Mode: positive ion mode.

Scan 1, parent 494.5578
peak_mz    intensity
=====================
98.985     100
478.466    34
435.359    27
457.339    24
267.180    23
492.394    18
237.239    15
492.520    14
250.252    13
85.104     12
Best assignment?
Unassigned. Retention 9.0 min.

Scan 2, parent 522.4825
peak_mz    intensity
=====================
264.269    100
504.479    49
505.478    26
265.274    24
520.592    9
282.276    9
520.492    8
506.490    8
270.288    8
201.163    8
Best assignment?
Unknown. Retention 9.3 min.

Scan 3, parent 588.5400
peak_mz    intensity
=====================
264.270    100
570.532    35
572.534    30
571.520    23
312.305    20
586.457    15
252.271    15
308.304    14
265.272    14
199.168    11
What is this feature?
Precursor loses H2O to 570.532. Retention 9.8 min.

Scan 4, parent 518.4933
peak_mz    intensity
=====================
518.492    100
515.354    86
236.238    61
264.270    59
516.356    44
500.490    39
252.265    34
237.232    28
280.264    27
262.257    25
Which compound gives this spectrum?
Ion formula probably C34H64NO2+. Some main peaks are unassigned, so the spectrum may be mixed. Retention 9.4 min.

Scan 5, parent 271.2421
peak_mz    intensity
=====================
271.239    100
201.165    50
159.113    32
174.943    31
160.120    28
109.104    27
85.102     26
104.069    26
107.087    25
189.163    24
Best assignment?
Ion formula probably C20H31+. Retention 9.3 min.

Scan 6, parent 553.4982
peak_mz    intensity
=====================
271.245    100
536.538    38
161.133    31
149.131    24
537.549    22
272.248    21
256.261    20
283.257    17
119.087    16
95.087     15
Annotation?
Ion formula probably C38H65O2+. Some main peaks are unassigned, so the spectrum may be mixed. Retention 10.5 min.

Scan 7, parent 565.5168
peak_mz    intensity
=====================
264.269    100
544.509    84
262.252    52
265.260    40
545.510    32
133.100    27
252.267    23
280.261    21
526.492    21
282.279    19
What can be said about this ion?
Ion formula probably C36H69O4+. This scan alone may not settle the call. Some main peaks are unassigned, so the spectrum may be mixed. Retention 9.6 min.

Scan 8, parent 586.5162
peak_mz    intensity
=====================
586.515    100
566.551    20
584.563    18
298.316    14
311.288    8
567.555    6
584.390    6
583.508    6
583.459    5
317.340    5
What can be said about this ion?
Composition C36H69NNaO3+; not identified further. This ion alone may not settle the call. Retention 9.9 min.

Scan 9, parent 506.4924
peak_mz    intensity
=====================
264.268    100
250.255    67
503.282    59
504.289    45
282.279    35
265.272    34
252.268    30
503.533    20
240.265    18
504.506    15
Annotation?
Ion formula probably C33H64NO2+. Retention 9.6 min.

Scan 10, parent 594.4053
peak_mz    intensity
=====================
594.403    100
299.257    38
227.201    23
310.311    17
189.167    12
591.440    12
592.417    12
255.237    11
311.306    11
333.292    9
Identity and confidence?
Not annotated. Retention 9.6 min.

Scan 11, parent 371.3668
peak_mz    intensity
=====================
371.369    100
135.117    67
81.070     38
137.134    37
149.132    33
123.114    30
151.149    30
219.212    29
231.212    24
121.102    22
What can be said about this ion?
Ion formula probably C27H47+. Retention 9.8 min.

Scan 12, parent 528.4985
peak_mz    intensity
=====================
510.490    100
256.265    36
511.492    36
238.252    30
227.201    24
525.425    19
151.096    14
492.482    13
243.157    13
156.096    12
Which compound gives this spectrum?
Precursor loses H2O to 510.490. Retention 9.2 min.

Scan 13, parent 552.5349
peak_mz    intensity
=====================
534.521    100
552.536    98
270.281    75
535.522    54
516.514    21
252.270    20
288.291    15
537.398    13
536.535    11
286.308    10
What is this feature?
Composition C35H70NO3+; not identified further. Retention 9.9 min.

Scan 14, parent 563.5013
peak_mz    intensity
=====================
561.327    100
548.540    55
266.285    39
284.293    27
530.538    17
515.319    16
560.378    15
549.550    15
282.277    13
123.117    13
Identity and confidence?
Ion formula probably C36H67O4+. This scan alone may not settle the call. Some main peaks are unassigned, so the spectrum may be mixed. Retention 10.3 min.

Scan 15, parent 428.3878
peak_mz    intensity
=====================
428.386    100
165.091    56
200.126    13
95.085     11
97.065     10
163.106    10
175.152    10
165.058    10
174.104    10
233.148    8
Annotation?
By mass alone: 97.065 C6H9O+, 95.085 C7H11+. Retention 9.4 min.

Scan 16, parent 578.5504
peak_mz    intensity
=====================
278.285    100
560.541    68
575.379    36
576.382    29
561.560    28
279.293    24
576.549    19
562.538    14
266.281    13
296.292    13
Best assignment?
Likely formula C37H71NO3 ([M+H]+, ion C37H72NO3+). Likely class: Sphingolipids. Estimated probability 0.98. Retention 10.2 min.

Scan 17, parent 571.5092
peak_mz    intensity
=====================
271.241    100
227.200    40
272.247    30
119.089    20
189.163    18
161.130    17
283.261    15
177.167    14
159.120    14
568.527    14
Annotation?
Ion formula probably C38H67O3+. Retention 9.3 min.

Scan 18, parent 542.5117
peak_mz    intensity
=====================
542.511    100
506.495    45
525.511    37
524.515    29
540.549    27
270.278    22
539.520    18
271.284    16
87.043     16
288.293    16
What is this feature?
No annotation. Retention 9.1 min.

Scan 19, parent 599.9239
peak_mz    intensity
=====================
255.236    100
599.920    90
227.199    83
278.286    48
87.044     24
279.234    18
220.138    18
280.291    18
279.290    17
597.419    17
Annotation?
By mass alone: 87.044 C4H7O2+. Retention 9.1 min.

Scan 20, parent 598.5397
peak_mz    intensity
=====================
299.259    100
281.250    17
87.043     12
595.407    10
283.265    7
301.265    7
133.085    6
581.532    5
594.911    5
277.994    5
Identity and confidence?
Likely formula C36H68O5 ([M+NH4]+, ion C36H72NO5+). Estimated probability 0.96. Retention 9.6 min.

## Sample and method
Species: Homo sapiens
Mass spectrometer: maXis
Study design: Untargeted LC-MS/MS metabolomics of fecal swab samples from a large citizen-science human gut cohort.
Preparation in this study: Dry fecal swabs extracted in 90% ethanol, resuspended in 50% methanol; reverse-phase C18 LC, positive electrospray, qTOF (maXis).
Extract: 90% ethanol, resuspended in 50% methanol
Material: feces
Title: AmericanGut3K dataset
Repository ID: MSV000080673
